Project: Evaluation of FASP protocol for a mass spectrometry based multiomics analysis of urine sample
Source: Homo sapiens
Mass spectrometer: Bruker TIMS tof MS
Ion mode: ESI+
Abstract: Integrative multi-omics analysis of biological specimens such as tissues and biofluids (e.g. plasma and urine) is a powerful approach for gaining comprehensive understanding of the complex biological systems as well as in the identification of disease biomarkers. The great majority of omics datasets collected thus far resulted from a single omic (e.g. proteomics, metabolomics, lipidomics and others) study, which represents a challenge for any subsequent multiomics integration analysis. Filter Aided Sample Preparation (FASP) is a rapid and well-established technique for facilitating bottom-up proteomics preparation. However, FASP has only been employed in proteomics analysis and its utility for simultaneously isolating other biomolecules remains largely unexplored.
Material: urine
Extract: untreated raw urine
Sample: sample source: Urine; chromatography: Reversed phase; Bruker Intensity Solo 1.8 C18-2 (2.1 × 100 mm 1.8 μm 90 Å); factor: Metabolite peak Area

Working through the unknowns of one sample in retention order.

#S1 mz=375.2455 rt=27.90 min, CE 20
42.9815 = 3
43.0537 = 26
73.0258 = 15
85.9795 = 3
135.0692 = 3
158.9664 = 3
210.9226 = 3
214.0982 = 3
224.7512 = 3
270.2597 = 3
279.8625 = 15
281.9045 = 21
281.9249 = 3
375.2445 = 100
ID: Ion formula probably C21H36NaO4+. This ion alone may not settle the call.

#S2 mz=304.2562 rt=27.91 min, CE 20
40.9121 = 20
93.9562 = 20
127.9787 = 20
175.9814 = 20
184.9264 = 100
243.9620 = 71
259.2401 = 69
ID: Ion formula probably C18H35NNaO+. This ion alone may not settle the call. Much of the strong signal is not assigned to this ion.

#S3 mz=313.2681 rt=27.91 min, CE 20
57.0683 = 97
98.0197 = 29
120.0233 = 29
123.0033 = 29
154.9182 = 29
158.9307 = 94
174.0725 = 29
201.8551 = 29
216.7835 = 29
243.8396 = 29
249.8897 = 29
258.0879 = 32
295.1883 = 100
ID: The ion is C19H37O3+. A better scan would help confirm this. Much of the strong signal is not assigned to this ion.

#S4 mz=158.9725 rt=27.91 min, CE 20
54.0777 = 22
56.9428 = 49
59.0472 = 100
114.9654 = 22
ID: Likely inorganic or metal-containing ion. A better scan would help confirm this.

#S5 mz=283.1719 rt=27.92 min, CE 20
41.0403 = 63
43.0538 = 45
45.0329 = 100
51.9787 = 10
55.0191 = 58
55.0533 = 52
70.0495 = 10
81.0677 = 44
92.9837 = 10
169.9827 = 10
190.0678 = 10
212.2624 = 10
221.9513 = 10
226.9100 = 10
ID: By mass alone: 55.0533 C4H7+, 55.0191 C3H3O+, 45.0329 C2H5O+, 43.0538 C3H7+, 41.0403 C3H5+. Formula candidates: C12H27O7+ (60% of fragment height); C16H27O2S+ (60% of fragment height). The spectrum may be mixed.

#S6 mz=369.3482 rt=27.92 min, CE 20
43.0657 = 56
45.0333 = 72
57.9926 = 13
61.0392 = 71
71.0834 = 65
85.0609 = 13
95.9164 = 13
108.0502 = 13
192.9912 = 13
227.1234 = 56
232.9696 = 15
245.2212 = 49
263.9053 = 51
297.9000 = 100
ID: By mass alone: 71.0834 C5H11+, 45.0333 C2H5O+.

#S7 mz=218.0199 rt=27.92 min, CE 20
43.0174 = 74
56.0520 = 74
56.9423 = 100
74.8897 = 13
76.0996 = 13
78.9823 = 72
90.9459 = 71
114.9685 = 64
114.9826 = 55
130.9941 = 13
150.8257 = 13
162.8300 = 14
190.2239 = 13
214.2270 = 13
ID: Likely inorganic or metal-containing ion.

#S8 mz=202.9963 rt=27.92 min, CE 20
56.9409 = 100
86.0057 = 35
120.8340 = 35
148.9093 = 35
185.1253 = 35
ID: Likely inorganic or metal-containing ion.

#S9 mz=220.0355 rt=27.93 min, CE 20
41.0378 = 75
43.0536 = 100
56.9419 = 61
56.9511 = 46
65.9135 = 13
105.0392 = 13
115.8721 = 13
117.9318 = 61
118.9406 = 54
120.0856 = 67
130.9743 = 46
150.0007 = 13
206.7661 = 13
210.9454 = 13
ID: Likely inorganic or metal-containing ion. A better scan would help confirm this.

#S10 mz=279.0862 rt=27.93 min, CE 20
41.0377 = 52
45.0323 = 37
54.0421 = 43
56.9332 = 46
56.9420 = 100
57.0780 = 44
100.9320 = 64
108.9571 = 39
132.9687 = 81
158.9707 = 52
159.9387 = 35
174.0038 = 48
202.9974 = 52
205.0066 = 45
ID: By mass alone: 45.0323 C2H5O+, 41.0377 C3H5+.

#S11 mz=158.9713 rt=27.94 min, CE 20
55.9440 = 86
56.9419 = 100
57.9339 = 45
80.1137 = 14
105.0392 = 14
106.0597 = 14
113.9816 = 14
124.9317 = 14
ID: Likely inorganic or metal-containing ion.

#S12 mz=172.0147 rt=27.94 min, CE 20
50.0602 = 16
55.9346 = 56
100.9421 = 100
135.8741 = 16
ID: Likely inorganic or metal-containing ion.

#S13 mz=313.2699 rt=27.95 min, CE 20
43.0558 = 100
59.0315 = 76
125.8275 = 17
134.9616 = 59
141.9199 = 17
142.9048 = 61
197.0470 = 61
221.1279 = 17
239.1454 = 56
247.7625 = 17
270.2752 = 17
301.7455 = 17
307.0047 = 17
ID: Ion formula probably C19H37O3+. A better scan would help confirm this. Much of the strong signal is not assigned to this ion.

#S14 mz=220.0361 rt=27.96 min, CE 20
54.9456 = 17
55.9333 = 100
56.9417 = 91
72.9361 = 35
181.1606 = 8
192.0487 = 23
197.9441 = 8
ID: Reads as iron adduct ion (FeC7H16O4+).

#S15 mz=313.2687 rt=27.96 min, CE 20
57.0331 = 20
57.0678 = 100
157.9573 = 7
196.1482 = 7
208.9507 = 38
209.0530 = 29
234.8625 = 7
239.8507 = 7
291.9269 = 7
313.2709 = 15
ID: The ion is C19H37O3+. A better scan would help confirm this.
Peaks:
- m/z 57.0331 C3H5O+
- m/z 57.0678 C4H9+
- m/z 313.2709 precursor
